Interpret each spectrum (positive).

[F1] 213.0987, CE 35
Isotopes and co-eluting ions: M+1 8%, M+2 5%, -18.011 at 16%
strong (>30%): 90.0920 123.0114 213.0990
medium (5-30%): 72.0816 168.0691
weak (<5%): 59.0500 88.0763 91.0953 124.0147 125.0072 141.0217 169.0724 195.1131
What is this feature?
The ion is C7H18NO4S+. Class: Organic sulfonic acids and derivatives. The selected precursor is its M+1 isotope peak. Eluted at 919 s.

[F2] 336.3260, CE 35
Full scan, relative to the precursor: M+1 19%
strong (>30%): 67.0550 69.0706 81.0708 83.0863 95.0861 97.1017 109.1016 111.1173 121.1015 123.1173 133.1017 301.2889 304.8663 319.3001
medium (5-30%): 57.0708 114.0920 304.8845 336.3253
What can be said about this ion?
A weak lead: FA 22:2 amide, C22H41NO, [M+H]+. Eluted at 918 s.
Fragment ions: 57.0708 = C4H9+; 67.0550 = C5H7+; 69.0706 = C5H9+; 81.0708 = C6H9+; 83.0863 = C6H11+; 95.0861 = C7H11+; 97.1017 = C7H13+; 109.1016 = C8H13+; 111.1173 = C8H15+; 114.0920 = C6H12NO+; 121.1015 = C9H13+; 123.1173 = C9H15+; 133.1017 = C10H13+; 319.3001 = C22H39O+ (loss of NH3); 336.3253 = C22H42NO+ (precursor)

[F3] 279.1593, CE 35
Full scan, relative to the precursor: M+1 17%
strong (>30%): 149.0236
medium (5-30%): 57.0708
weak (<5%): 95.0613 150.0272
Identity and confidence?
Ion C16H23O4+, likely [M+H]+ of C16H22O4; structure open. Eluted at 934 s.
Candidates for C16H22O4 [M+H]+, with the chance of each: Dibutyl phthalate, CCCCOC(=O)c1ccccc1C(=O)OCCCC 30%; Diisobutyl phthalate, CC(C)COC(=O)c1ccccc1C(=O)OCC(C)C 11%; other 59%
Fragment ions: 57.0708 = C4H9+; 149.0236 = C8H5O3+

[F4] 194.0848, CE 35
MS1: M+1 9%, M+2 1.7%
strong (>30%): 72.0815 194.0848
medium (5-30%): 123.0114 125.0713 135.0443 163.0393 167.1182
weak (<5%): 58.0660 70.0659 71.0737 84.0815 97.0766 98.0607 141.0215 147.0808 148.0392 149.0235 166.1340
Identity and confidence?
Best ion formula, uncertain: C7H16NO3S+. Eluted at 916 s.
Candidates, with the chance of each: 3-[2-hydroxypropyl(methyl)amino]propane-1-sulfonic acid, CC(O)CN(C)CCCS(=O)(=O)O as [M+H-H2O]+ 15%; C=C[N+](C)(C)CCCS(=O)(=O)O as [M]+ (in silico) 12%; C[N+](C)(CCO)CCCS(=O)(=O)[O-] as [M+H-H2O]+ 5%; other 68%
Fragment ions: 58.0660 = C3H8N+; 70.0659 = C4H8N+; 72.0815 = C4H10N+; 98.0607 = C5H8NO+ (loss of C2H8O2S); 123.0114 = C3H7O3S+ (loss of C4H9N); 194.0848 = C7H16NO3S+ (precursor)

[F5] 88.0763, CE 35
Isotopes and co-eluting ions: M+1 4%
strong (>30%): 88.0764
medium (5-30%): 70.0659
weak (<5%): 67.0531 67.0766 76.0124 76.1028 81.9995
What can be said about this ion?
Losses from the precursor: H2O to 70.0659. Small ions: 70.0659 C4H8N+. Possible markers: 70.0659 (proline immonium). No formula scored well. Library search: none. Eluted at 913 s.

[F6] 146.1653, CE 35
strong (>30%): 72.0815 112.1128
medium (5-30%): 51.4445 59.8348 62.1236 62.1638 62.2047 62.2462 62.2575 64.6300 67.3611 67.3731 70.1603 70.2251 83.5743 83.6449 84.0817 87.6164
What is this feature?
[M+H]+ of C7H19N3; probably spermidine, NCCCCNCCCN or a near isomer. Some main peaks are unassigned, so the spectrum may be mixed. Eluted at 913 s.

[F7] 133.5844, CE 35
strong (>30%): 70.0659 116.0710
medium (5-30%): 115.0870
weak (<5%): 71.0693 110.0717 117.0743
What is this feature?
No formula scored well. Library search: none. The spectrum may be mixed. Eluted at 914 s.

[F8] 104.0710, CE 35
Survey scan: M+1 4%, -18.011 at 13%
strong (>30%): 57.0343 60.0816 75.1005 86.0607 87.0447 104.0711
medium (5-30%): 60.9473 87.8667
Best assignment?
[M+H]+ of C4H9NO2; probably 3-aminoisobutanoic acid, CC(CN)C(=O)O or a near isomer. Eluted at 925 s.
Candidates for C4H9NO2 [M+H]+, with the chance of each: 3-aminoisobutanoic acid, CC(CN)C(=O)O 43%; other 57%
Fragment ions: 57.0343 = C3H5O+ (loss of CH5NO); 60.0816 = C3H10N+ (loss of CO2); 86.0607 = C4H8NO+ (loss of H2O); 87.0447 = C4H7O2+ (loss of NH3); 104.0711 = C4H10NO2+ (precursor)

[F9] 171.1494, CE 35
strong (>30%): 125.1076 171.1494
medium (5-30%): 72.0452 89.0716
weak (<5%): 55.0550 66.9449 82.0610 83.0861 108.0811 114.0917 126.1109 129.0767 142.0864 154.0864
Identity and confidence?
Ion C9H19N2O+, likely [M+H]+ of C9H18N2O; structure open. The spectrum may be mixed. Eluted at 918 s.
Fragment ions: 72.0452 = C3H6NO+ (loss of C6H13N); 83.0861 = C6H11+ (loss of C3H8N2O); 89.0716 = C3H9N2O+ (loss of C6H10); 125.1076 = C7H13N2+ (loss of C2H6O); 171.1494 = C9H19N2O+ (precursor)

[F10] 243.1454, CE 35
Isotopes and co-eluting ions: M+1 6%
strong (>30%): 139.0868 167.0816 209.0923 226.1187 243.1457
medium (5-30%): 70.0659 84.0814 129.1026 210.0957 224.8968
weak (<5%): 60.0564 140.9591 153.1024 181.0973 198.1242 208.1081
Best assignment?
The ion is C10H19N4O3+. Eluted at 914 s.
Candidates for C10H18N4O3 [M+H]+, with the chance of each: 2-amino-N-(2-oxoazepan-3-yl)butanediamide, NC(=O)CC(N)C(=O)NC1CCCCNC1=O 29%; 2-[5-(4-aminobutyl)-3,6-dioxopiperazin-2-yl]acetamide, NCCCCC1NC(=O)C(CC(N)=O)NC1=O (in silico) 3%; other 68%
Fragment ions: 70.0659 = C4H8N+; 84.0814 = C5H10N+; 129.1026 = C6H13N2O+; 139.0868 = C7H11N2O+; 153.1024 = C8H13N2O+ (loss of C2H6N2O2); 167.0816 = C8H11N2O2+ (loss of C2H8N2O); 198.1242 = C9H16N3O2+ (loss of CH3NO); 226.1187 = C10H16N3O3+ (loss of NH3); 243.1457 = C10H19N4O3+ (precursor)

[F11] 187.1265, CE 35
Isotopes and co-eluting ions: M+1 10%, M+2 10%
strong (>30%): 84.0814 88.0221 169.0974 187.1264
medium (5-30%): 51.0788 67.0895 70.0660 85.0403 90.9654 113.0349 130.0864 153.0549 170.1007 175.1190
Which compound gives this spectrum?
Small ions: 84.0814 C5H10N+, 70.0660 C4H8N+. Possible markers: 84.0814 (lysine or pipecolate immonium), 70.0660 (proline immonium). No formula scored well. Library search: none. Eluted at 913 s.

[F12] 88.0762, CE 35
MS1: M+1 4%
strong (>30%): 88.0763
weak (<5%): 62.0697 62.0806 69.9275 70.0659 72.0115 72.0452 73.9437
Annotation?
Losses from the precursor: H2O to 70.0659. Small ions: 72.0452 C3H6NO+, 70.0659 C4H8N+. Possible markers: 70.0659 (proline immonium). No formula scored well. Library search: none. Eluted at 944 s.

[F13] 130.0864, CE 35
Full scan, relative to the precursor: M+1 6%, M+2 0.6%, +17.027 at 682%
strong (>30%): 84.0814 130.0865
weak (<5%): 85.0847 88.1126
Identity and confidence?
Ion C6H12NO2+, likely [M+H]+ of C6H11NO2; structure open. Eluted at 947 s.
Candidates for C6H11NO2 [M+H]+, with the chance of each: Pipecolic acid, O=C(O)C1CCCCN1 34%; other 66%
Fragment ions: 84.0814 = C5H10N+ (loss of CH2O2); 130.0865 = C6H12NO2+ (precursor)

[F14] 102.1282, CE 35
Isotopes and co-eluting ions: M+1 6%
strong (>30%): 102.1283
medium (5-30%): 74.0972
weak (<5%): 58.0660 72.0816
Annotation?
[M+H]+ of C6H15N; best candidate, uncertain: Triethylamine, CCN(CC)CC. Eluted at 922 s.
Candidates for C6H15N [M+H]+, with the chance of each: Triethylamine, CCN(CC)CC 55%; other 45%
Fragment ions: 58.0660 = C3H8N+ (loss of C3H8); 72.0816 = C4H10N+ (loss of C2H6); 74.0972 = C4H12N+ (loss of C2H4); 102.1283 = C6H16N+ (precursor)

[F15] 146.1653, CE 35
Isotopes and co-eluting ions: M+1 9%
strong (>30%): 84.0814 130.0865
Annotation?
Ion C7H20N3+, likely [M+H]+ of C7H19N3; structure open. Some main peaks are unassigned, so the spectrum may be mixed. Eluted at 946 s.

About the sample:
Source: Bacteroides thetaiotaomicron
Instrument: Thermo Q-Exactive HF
Preparation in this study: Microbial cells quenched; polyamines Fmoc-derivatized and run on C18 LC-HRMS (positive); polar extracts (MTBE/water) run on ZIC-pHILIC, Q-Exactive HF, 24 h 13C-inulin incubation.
Sample metadata: treatment: 13C-labelled inulin tracer; strain: ATCC 29148; method: HILIC-HRMS; time: 24 h; material: microbial cells
Data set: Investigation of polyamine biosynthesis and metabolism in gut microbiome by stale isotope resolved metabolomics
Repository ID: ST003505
